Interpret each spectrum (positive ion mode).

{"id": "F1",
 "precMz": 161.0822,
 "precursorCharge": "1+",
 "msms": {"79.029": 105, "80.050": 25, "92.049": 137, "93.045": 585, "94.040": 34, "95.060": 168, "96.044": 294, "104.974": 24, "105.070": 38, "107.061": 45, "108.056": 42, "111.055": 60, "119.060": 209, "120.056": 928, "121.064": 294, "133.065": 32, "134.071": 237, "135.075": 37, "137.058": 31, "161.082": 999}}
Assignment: Small ions: 134.071 C7H8N3+, 119.060 C7H7N2+, 93.045 C5H5N2+, 92.049 C6H6N+, 79.029 C4H3N2+. No formula scored well. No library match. RT = 29 s

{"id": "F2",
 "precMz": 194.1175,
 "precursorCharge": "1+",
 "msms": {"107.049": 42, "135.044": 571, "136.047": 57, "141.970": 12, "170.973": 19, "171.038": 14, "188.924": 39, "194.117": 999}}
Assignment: No formula scored well. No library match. RT = 30 s

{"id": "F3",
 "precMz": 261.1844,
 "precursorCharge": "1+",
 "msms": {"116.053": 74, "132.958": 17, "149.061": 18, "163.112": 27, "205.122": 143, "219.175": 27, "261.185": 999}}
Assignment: No formula scored well. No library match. RT = 3 s

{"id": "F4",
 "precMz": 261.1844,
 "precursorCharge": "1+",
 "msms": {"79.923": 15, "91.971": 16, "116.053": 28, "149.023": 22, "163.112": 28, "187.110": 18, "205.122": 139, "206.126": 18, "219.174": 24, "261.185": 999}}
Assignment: Small ions: 163.112 C11H15O+. No formula scored well. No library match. RT = 24 s

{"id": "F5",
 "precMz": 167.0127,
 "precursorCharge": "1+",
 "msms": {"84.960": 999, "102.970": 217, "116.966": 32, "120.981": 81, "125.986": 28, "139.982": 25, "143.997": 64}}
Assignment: Likely inorganic or metal-containing ion. RT = 32 s

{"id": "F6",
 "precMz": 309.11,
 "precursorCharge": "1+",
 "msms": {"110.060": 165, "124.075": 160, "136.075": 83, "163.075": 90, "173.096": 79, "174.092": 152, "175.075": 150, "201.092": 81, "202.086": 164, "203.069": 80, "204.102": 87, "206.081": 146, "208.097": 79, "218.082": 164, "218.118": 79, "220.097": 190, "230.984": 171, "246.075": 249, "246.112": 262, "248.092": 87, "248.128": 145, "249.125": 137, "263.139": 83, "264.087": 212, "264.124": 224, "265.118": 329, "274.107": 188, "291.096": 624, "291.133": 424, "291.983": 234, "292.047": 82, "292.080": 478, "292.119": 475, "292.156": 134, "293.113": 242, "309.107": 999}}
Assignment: No formula scored well. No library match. RT = 44 s

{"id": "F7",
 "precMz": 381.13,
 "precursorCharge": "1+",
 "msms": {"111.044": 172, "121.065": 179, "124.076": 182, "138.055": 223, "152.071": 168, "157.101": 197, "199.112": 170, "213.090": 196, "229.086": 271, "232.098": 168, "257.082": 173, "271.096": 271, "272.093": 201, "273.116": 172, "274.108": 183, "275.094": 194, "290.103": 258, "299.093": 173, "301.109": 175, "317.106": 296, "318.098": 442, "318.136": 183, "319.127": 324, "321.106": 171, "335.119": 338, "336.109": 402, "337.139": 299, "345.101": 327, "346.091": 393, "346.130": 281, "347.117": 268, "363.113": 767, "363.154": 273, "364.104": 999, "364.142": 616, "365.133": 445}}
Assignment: Small ions: 157.101 C12H13+. No formula scored well. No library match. RT = 43 s

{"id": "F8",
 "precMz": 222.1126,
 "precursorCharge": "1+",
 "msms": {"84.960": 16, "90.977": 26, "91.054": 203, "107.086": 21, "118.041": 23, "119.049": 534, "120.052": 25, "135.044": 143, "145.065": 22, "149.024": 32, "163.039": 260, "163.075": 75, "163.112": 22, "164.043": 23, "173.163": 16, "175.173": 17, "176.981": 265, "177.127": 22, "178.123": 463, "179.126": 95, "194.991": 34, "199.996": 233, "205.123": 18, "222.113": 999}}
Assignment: Small ions: 91.054 C7H7+. Often a marker: 91.054 (benzyl or tropylium); isomers are possible. No formula scored well. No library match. RT = 31 s

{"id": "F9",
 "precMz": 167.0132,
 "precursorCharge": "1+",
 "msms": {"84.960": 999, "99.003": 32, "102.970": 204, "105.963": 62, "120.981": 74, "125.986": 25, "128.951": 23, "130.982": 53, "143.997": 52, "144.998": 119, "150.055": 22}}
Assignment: Likely inorganic or metal-containing ion. RT = 45 s

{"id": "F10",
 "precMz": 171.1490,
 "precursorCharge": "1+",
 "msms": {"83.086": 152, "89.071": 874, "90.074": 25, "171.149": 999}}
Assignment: Small ions: 89.071 C3H9N2O+, 83.086 C6H11+. No formula scored well. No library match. RT = 24 s

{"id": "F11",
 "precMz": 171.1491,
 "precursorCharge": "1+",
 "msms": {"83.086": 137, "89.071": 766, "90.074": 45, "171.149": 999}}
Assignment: Small ions: 89.071 C3H9N2O+, 83.086 C6H11+. No formula scored well. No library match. RT = 13 s

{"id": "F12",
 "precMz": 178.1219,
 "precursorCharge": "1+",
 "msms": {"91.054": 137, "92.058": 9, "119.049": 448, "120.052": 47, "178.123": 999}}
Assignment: Small ions: 91.054 C7H7+. Often a marker: 91.054 (benzyl or tropylium); isomers are possible. No formula scored well. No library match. RT = 36 s

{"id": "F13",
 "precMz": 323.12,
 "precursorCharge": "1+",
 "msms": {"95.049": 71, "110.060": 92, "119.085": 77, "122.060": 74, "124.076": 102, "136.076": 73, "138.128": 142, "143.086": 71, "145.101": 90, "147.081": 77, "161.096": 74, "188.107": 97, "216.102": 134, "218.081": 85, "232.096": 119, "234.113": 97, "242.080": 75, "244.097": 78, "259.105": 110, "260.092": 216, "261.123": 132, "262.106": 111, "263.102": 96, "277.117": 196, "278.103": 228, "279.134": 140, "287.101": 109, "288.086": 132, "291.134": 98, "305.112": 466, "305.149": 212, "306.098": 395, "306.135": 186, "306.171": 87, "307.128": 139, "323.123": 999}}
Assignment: Small ions: 145.101 C11H13+, 143.086 C11H11+, 138.128 C9H16N+, 122.060 C7H8NO+, 119.085 C9H11+. No formula scored well. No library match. RT = 42 s

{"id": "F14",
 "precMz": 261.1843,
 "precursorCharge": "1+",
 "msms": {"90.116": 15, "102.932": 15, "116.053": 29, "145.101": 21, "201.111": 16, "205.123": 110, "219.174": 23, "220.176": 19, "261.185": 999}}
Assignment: Small ions: 145.101 C11H13+. No formula scored well. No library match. RT = 19 s

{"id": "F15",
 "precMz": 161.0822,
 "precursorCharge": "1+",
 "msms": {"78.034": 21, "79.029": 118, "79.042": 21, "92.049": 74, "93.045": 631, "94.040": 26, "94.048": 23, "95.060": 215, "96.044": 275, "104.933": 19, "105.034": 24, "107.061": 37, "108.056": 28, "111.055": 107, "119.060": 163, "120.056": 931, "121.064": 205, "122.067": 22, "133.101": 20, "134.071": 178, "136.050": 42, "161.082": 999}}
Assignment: Small ions: 134.071 C7H8N3+, 119.060 C7H7N2+, 93.045 C5H5N2+, 92.049 C6H6N+, 79.029 C4H3N2+. No formula scored well. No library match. RT = 24 s

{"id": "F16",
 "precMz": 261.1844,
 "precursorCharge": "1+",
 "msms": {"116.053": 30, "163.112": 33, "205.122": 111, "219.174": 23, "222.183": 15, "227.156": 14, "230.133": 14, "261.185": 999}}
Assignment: Small ions: 163.112 C11H15O+. No formula scored well. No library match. RT = 14 s

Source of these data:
Source given for the study: environmental samples
MS platform: Q Exactive
Preparation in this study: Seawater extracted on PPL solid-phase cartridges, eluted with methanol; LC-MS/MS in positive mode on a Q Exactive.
This injection: material: seawater dissolved organic matter; extract: PPL solid-phase extraction; method: positive mode
Project: Marine DOM Hawaii K-Bay Survey
